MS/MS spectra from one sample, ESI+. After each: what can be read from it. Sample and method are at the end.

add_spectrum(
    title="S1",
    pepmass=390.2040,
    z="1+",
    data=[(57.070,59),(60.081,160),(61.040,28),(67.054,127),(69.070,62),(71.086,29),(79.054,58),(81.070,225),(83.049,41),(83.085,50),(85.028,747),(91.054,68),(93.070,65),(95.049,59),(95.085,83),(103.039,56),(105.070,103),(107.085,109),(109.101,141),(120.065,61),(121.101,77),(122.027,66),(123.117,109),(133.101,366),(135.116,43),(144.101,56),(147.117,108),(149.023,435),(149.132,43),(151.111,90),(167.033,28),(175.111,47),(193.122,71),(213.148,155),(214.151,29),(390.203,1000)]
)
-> Low-mass fragments fit 149.132 C11H17+, 147.117 C11H15+, 135.116 C10H15+, 133.101 C10H13+, 123.117 C9H15+, 121.101 C9H13+, 120.065 C4H10NO3+, 109.101 C8H13+, 107.085 C8H11+, 105.070 C8H9+, 103.039 C4H7O3+, 95.085 C7H11+, 93.070 C7H9+, 91.054 C7H7+, 85.028 C4H5O2+, 83.085 C6H11+, 83.049 C5H7O+, 81.070 C6H9+, 79.054 C6H7+, 69.070 C5H9+, 67.054 C5H7+, 60.081 C3H10N+, 57.070 C4H9+. Formula candidates: C25H28NO3+ (score 0.17, explains 97%); C17H32N3O5S+ (score 0.08, explains 100%). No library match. tR 4.5 min.

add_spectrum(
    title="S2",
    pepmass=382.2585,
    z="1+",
    data=[(60.081,194,"C3H10N+"),(67.055,96,"C5H7+"),(69.070,51,"C5H9+"),(71.049,75,"C4H7O+"),(79.054,93,"C6H7+"),(81.070,232,"C6H9+"),(84.044,35),(85.028,364,"C4H5O2+"),(85.065,38),(91.054,134,"C7H7+"),(93.070,125,"C7H9+"),(95.085,247,"C7H11+"),(97.028,43,"C5H5O2+"),(105.070,166,"C8H9+"),(107.085,95,"C8H11+"),(109.101,71,"C8H13+"),(112.075,52,"C6H10NO+"),(114.066,40),(116.070,50,"C5H10NO2+"),(119.085,311,"C9H11+"),(121.101,64,"C9H13+"),(129.055,35),(133.101,160,"C10H13+"),(135.117,93,"C10H15+"),(144.102,64,"C7H14NO2+"),(145.101,44,"C11H13+"),(158.045,166,"C6H8NO4+"),(159.117,44,"C12H15+"),(161.132,1000,"C12H17+"),(162.136,59),(176.055,78,"C6H10NO5+"),(179.143,47,"C12H19O+"),(203.143,42,"C14H19O+"),(206.154,259,"C13H20NO+"),(213.075,90,"C10H13O5+"),(382.259,936,"C21H36NO5+ (precursor)")]
)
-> Ion C21H36NO5+, likely [M+H]+ of C21H35NO5; structure open. (p = 0.70). tR 4.5 min.

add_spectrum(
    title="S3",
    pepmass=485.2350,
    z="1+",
    data=[(61.040,101),(81.070,64,"C6H9+"),(85.028,12),(95.085,34),(104.070,16),(107.085,12),(114.066,14),(121.101,15),(123.117,11),(133.101,11),(141.018,48,"C6H5O4+"),(147.116,16),(158.045,17),(159.117,128,"C12H15+"),(160.120,17),(161.132,200,"C12H17+"),(162.113,15),(176.055,19),(185.132,10),(219.061,14),(227.143,10),(255.138,69,"C17H19O2+"),(255.210,39),(273.148,35),(273.183,17),(274.152,11),(275.165,15),(291.193,65,"C16H28NaO3+"),(308.192,11),(309.203,1000,"C16H30NaO4+"),(310.206,72),(353.250,13),(365.160,11),(371.260,11),(447.343,11),(485.234,35,"C22H38NaO10+ (precursor)")]
)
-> Best ion formula, uncertain: C22H38NaO10+. (p = 0.52). tR 4.4 min.

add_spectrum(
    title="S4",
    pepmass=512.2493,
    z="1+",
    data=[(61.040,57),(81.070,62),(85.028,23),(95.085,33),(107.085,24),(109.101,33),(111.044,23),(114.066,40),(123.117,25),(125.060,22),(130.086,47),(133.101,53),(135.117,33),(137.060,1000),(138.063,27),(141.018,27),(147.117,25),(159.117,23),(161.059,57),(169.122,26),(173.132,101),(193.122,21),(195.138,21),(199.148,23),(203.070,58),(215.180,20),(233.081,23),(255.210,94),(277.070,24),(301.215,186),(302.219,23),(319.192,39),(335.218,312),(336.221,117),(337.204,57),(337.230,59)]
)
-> Low-mass fragments fit 173.132 C13H17+, 133.101 C10H13+, 81.070 C6H9+. No confident formula. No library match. tR 4.6 min.

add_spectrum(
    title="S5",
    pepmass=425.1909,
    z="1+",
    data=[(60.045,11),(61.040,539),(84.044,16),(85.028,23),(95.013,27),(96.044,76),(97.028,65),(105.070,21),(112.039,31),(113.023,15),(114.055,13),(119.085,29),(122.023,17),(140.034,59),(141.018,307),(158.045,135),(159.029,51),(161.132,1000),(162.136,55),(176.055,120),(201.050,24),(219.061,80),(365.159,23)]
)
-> Formula candidates: C20H29N2O8+ (score 0.60, explains 100%). Top candidate: [M+H]+ of C20H28N2O8. Under C20H29N2O8+: peaks explained: 219.061 C7H11N2O6+, 176.055 C6H10NO5+, 161.132 C12H17+, 159.029 C6H7O5+, 158.045 C6H8NO4+, 141.018 C6H5O4+, 140.034 C6H6NO3+, 97.028 C5H5O2+, 96.044 C5H6NO+. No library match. tR 4.4 min.

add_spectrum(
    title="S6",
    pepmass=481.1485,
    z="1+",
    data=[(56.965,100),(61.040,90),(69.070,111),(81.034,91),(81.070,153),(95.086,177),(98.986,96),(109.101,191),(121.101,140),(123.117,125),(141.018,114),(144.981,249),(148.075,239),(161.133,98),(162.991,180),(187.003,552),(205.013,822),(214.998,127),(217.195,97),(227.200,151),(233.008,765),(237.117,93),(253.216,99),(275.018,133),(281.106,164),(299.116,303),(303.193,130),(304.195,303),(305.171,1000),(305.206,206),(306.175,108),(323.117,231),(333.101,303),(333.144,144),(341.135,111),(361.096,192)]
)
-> Reads as metal adduct ion. (p = 0.53). tR 4.6 min.

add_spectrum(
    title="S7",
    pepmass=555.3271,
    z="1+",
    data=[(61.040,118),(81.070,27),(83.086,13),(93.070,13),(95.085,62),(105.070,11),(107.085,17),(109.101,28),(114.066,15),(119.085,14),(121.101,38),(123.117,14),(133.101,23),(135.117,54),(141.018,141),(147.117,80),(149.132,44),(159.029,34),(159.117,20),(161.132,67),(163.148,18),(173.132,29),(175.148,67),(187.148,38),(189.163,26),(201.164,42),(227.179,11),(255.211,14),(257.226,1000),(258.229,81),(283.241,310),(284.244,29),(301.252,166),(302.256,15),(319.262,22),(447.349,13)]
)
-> Formula candidates: C28H47N2O9+ (score 0.55, explains 100%). Under C28H47N2O9+: fragment formulas: 301.252 C21H33O+, 283.241 C21H31+, 257.226 C19H29+, 201.164 C15H21+, 175.148 C13H19+, 161.132 C12H17+, 149.132 C11H17+, 147.117 C11H15+, 141.018 C6H5O4+, 135.117 C10H15+, 95.085 C7H11+. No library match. tR 4.5 min.

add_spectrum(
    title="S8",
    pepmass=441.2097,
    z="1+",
    data=[(61.040,217),(69.070,43,"C5H9+"),(70.065,39),(81.070,25),(84.081,12),(86.096,34),(93.070,21),(95.085,22),(112.076,219),(113.079,14),(114.066,19),(119.085,13),(133.101,22),(141.018,38),(148.075,23),(159.117,28),(161.132,192,"C12H17+"),(164.107,32),(165.091,12),(169.064,44,"C12H9O+"),(176.055,26),(187.075,28),(197.060,21),(197.081,48,"C10H13O4+"),(198.084,39),(199.022,13),(215.070,85,"C13H11O3+"),(216.075,23),(247.169,30),(265.177,1000,"C14H26NaO3+"),(266.180,55),(300.158,85),(301.162,32),(380.117,62),(381.118,41),(441.208,80,"C20H34NaO9+ (precursor)")]
)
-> Ion C20H34NaO9+, likely [M+Na]+ of C20H34O9; structure open. This scan alone may not settle the call. (p = 0.86). tR 4.4 min.

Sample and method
Species: Homo sapiens
Mass spectrometer: Q Exactive
Sample metadata: method: C18 RP-UHPLC, positive mode, Q Exactive; material: urine; clinical group: no diabetes, overweight
Title: IIN - Seed Urine Data
Tags: Urine, Diabetes, Human
Accession: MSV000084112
